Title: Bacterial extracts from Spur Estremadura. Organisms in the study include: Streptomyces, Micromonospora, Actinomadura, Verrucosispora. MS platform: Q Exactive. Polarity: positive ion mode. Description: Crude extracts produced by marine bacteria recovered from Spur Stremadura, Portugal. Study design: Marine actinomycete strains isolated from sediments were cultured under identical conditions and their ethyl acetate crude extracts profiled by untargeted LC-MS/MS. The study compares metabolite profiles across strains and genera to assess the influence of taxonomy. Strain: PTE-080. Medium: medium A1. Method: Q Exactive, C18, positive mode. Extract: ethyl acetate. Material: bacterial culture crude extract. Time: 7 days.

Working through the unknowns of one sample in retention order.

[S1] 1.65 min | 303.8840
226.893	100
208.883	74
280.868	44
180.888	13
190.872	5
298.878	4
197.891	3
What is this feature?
Likely inorganic or metal-containing ion. Estimated probability 0.80.

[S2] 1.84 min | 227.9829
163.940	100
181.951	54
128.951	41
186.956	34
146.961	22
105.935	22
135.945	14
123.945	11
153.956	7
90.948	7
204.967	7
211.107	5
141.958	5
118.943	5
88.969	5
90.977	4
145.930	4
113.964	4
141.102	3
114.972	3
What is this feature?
Likely inorganic or metal-containing ion. Estimated probability 0.80.

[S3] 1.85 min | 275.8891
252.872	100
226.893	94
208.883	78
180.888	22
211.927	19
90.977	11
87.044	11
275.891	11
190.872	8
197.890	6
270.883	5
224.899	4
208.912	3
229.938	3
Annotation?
Likely inorganic or metal-containing ion. Estimated probability 0.80.

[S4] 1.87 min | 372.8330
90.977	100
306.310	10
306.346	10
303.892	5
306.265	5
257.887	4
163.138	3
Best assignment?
Likely inorganic or metal-containing ion. Estimated probability 0.80.

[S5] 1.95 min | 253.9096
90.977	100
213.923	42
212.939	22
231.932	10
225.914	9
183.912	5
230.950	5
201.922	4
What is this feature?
Likely inorganic or metal-containing ion. Estimated probability 0.80.

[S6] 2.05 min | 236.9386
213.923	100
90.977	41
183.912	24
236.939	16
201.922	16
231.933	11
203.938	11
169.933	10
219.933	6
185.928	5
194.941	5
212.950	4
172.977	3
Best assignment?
Likely inorganic or metal-containing ion. Estimated probability 0.80.

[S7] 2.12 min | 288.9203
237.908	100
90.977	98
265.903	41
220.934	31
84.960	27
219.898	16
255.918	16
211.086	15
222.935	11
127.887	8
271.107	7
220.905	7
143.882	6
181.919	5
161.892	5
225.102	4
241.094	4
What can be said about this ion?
Likely inorganic or metal-containing ion. Estimated probability 0.80.

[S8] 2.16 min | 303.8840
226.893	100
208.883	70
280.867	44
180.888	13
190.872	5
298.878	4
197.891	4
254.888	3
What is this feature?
Likely inorganic or metal-containing ion. Estimated probability 0.80.

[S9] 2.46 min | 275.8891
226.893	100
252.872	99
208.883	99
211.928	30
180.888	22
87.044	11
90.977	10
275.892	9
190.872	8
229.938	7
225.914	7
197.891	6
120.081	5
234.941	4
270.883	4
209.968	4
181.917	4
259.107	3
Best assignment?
Likely inorganic or metal-containing ion. Estimated probability 0.80.

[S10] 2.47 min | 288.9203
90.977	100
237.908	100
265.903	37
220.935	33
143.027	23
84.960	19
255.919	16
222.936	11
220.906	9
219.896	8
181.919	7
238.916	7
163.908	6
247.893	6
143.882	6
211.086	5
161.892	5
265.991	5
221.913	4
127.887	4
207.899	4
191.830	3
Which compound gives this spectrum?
Likely inorganic or metal-containing ion. Estimated probability 0.80.

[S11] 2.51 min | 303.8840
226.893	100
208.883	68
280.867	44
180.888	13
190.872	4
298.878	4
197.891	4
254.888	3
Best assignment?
Likely inorganic or metal-containing ion. Estimated probability 0.80.

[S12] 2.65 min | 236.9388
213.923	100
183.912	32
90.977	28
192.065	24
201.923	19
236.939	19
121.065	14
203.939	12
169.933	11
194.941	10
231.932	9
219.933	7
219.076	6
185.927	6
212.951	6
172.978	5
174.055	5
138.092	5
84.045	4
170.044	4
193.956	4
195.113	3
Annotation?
Likely inorganic or metal-containing ion. Estimated probability 0.80.

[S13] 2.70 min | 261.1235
261.123	100	C14H17N2O3+ precursor
136.076	67	C8H10NO+ loss of C6H7NO2
107.049	22	C7H7O+ loss of C7H10N2O2
194.941	19
120.081	13	C8H10N+ loss of C6H7NO3
155.081	12	C7H11N2O2+ loss of C7H6O
233.128	12	C13H17N2O2+ loss of CO
212.951	9
98.060	9	C5H8NO+ loss of C9H9NO2
237.908	8
86.061	7	C4H8NO+ loss of C10H9NO2
154.074	6
166.945	5
217.956	4
147.044	3	C9H7O2+ loss of C5H10N2O
188.106	3	C12H14NO+ loss of C2H3NO2
184.956	3
113.071	3	C5H9N2O+ loss of C9H8O2
119.049	3	C8H7O+ loss of C6H10N2O2
215.118	3
170.069	2
222.971	2
Annotation?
[M+H]+ of C14H16N2O3; a weak lead is cyclo(tyrosyl-prolyl), O=C1NC(Cc2ccc(O)cc2)C(=O)N2CCCC12 or something close to it. Class: Carboxylic acids and derivatives. Estimated probability 0.64.
Structure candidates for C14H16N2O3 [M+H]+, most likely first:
- cyclo(tyrosyl-prolyl), O=C1NC(Cc2ccc(O)cc2)C(=O)N2CCCC12: 0.64
- O=C1NC2CCCN(C2=O)C1Cc1ccc(O)cc1: 0.04
- something else: 0.32

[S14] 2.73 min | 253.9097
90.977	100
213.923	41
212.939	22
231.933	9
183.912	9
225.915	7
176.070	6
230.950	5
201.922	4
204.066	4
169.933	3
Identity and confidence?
Likely inorganic or metal-containing ion. Estimated probability 0.80.

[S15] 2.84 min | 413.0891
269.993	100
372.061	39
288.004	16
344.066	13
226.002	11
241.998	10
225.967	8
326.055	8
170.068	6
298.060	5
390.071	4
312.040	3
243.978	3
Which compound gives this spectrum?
Reads as iron adduct ion (FeC17H25O8+). Estimated probability 0.71.

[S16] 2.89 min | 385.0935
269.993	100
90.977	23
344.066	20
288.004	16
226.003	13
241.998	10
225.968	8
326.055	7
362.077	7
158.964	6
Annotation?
Reads as iron adduct ion (FeC16H25O7+). Estimated probability 0.58.

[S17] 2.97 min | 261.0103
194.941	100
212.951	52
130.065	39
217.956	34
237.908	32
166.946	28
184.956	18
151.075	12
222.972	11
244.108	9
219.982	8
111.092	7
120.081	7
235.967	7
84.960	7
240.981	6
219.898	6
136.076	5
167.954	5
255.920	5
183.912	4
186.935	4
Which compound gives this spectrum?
Likely inorganic or metal-containing ion. This scan alone may not settle the call. Estimated probability 0.71.

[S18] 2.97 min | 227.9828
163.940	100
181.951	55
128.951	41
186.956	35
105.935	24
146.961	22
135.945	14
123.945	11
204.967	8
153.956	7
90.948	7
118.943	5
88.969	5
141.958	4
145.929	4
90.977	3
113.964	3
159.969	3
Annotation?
Likely inorganic or metal-containing ion. Estimated probability 0.80.

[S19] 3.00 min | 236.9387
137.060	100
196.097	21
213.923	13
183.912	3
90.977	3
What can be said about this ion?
Likely inorganic or metal-containing ion. Estimated probability 0.80.

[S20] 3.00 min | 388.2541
89.060	100	C4H9O2+ from *CCOCCO
133.086	70	C6H13O3+ from *CCOCCOCCO
371.227	33	C16H35O9+ loss of NH3
177.112	22	C8H17O4+ from *CCOCCOCCOCCO
201.076	19	C9H13O5+ loss of C7H25NO4
129.031	10
87.044	4	C4H7O2+
90.977	4
Identity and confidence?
Likely Octaethylene glycol, OCCOCCOCCOCCOCCOCCOCCOCCO (C16H34O9, [M+NH4]+). Class: Organooxygen compounds. Estimated probability 0.90.
Structure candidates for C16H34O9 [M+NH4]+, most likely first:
- Octaethylene glycol, OCCOCCOCCOCCOCCOCCOCCOCCO: 0.90
- something else: 0.10

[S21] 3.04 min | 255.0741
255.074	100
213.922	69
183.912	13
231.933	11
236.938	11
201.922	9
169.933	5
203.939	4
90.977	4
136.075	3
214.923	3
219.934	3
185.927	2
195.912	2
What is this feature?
Composition C12H12N2NaO3+; not identified further. Another ion of the same compound would help confirm this. Much of the strong signal is not assigned to this ion.

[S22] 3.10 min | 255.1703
151.075	100	C9H11O2+ loss of C4H12N2O
210.112	65	C11H16NO3+ loss of C2H7N
213.922	32
168.102	19	C9H14NO2+ loss of C4H9NO
231.933	8
183.912	8
236.938	6
119.049	4	C8H7O+ loss of C5H16N2O2
201.923	4
193.086	4
91.055	3
Which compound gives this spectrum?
Ion C13H23N2O3+, likely [M+NH4]+ of C13H19NO3; structure open. Estimated probability 0.86.
Structure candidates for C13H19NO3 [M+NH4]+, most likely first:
- CCCC(=O)NCCc1ccc(O)c(OC)c1 (in silico): 0.15
- COc1cc(CCNC(=O)C(C)C)ccc1O (in silico): 0.06
- something else: 0.79
